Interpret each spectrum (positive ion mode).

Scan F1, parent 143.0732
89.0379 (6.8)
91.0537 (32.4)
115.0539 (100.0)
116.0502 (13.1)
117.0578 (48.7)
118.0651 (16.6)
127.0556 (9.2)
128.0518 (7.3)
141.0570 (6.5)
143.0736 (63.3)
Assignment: By mass alone: 116.0502 C8H6N+, 115.0539 C9H7+, 89.0379 C7H5+. No formula scored well. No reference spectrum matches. Retention time: 3.1 min.

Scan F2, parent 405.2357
86.0963 (13.7) [C5H12N+]
120.0801 (6.3) [C8H10N+]
128.1062 (5.4) [C7H14NO+]
143.0822 (4.4) [C6H11N2O2+]
173.1289 (100.0) [C8H17N2O2+]
174.1311 (4.2)
201.1233 (13.9) [C9H17N2O3+]
205.1190 (9.6) [C8H17N2O4+]
Assignment: [M+H]+ of C17H32N4O7; a weak lead is CC(C)CC(NC(=O)C(NC(=O)C(N)CO)C(C)C)C(=O)NC(CO)C(=O)O or something close to it. Retention time: 3.3 min.

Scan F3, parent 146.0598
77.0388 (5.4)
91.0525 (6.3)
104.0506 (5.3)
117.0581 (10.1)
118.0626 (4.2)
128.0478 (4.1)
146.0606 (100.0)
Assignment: Composition C9H8NO+; not identified further. A better scan would help confirm this. Retention time: 3.4 min.

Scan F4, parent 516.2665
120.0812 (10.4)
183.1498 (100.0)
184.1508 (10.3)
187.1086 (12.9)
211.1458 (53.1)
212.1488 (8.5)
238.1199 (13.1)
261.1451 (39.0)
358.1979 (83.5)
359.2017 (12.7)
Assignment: By mass alone: 120.0812 C8H10N+. No formula scored well. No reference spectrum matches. Retention time: 3.4 min.

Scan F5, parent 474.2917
86.0959 (28.9) [C5H12N+]
127.0865 (21.4) [C6H11N2O+]
155.0814 (26.2) [C7H11N2O2+]
159.1130 (100.0) [C7H15N2O2+]
185.1656 (38.1) [C10H21N2O+]
187.1081 (89.4) [C8H15N2O3+]
187.1434 (23.7) [C9H19N2O2+]
215.1397 (29.8) [C10H19N2O3+]
263.1407 (48.4)
320.1606 (21.8) [C18H24O5+•]
Assignment: Ion formula probably C21H40N5O7+. Another ion of the same compound would help confirm this. Retention time: 3.8 min.

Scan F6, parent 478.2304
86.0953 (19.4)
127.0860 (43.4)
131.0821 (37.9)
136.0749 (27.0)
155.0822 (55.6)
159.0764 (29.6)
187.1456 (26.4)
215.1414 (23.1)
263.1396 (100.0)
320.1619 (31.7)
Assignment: By mass alone: 159.0764 C6H11N2O3+. No formula scored well. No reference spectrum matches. Retention time: 3.8 min.

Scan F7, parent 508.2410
120.0803 (100.0) [C8H10N+]
130.0638 (16.8)
136.0760 (36.9) [C8H10NO+]
201.1241 (14.8) [C9H17N2O3+]
217.0957 (28.1) [C10H11N5O+•]
230.0754 (13.6)
235.1458 (16.0)
245.0923 (12.0) [C13H13N2O3+]
262.1193 (16.8) [C13H16N3O3+]
263.1400 (22.7) [C14H19N2O3+]
Assignment: Ion formula probably C23H34N5O8+. Retention time: 3.8 min.

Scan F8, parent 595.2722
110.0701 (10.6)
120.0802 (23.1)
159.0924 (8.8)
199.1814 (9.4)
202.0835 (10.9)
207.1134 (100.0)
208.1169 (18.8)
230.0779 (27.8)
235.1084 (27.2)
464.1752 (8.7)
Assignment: By mass alone: 120.0802 C8H10N+. No formula scored well. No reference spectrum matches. Retention time: 3.9 min.

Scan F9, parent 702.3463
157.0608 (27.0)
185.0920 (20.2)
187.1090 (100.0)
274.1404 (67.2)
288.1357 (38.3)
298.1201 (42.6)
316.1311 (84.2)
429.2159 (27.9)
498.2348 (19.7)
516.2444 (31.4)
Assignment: By mass alone: 157.0608 C6H9N2O3+. No formula scored well. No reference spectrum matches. Retention time: 4.0 min.

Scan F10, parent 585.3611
86.0957 (15.2) [C5H12N+]
169.1341 (59.7) [C9H17N2O+]
175.1089 (17.4)
183.1134 (27.1) [C9H15N2O2+]
185.1645 (17.5) [C10H21N2O+]
197.1289 (48.3) [C10H17N2O2+]
201.1227 (12.4) [C9H17N2O3+]
270.1819 (24.1) [C13H24N3O3+]
272.1615 (100.0)
273.1635 (17.0)
Assignment: Ion formula probably C27H49N6O8+. Retention time: 4.0 min.
Ranked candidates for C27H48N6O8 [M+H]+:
  CC(C)CC(NC(=O)CNC(=O)C(CCO)NC(=O)C(NC(=O)C(NC(=O)C1CCCN1)C(C)C)C(C)C)C(=O)O (in silico) (0.11)
  not listed (0.89)

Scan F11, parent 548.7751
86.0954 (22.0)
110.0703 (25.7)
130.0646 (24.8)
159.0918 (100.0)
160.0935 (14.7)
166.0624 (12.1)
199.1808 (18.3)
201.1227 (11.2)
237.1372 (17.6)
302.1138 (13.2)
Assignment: By mass alone: 159.0918 C10H11N2+, 130.0646 C9H8N+, 110.0703 C5H8N3+. No formula scored well. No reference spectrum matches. Retention time: 4.0 min.

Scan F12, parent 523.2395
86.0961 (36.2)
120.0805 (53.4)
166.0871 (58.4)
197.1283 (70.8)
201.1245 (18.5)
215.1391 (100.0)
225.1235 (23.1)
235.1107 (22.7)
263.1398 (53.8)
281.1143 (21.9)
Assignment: By mass alone: 166.0871 C9H12NO2+, 120.0805 C8H10N+, 86.0961 C5H12N+. No formula scored well. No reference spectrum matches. Retention time: 4.1 min.

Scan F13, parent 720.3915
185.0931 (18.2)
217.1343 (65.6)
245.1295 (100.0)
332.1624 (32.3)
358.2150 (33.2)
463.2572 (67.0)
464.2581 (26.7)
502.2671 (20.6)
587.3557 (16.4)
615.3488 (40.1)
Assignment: No formula scored well. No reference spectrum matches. Retention time: 4.3 min.

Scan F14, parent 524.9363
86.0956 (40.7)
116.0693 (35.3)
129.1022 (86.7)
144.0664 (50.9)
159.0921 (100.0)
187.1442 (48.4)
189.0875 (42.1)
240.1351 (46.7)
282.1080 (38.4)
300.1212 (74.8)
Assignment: By mass alone: 86.0956 C5H12N+. No formula scored well. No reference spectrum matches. Retention time: 4.3 min.

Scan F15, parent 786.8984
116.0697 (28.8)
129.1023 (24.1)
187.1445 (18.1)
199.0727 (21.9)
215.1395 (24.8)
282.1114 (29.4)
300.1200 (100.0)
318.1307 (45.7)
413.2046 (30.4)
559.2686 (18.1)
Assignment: By mass alone: 129.1023 C6H13N2O+, 116.0697 C5H10NO2+. No formula scored well. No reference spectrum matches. Retention time: 4.3 min.

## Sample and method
Organism: Kyphosus vaigiensis
Mass spectrometer: maXis
Preparation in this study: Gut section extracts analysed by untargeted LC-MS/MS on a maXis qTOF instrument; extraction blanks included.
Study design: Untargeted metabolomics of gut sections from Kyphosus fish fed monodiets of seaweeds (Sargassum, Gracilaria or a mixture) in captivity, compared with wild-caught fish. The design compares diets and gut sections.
Treatment: Gracilaria diet
Setting: farmed
Material: gut (foregut or midgut)
Study: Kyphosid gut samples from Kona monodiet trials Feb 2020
Keywords: fish, seaweed, digestion, metabolomics
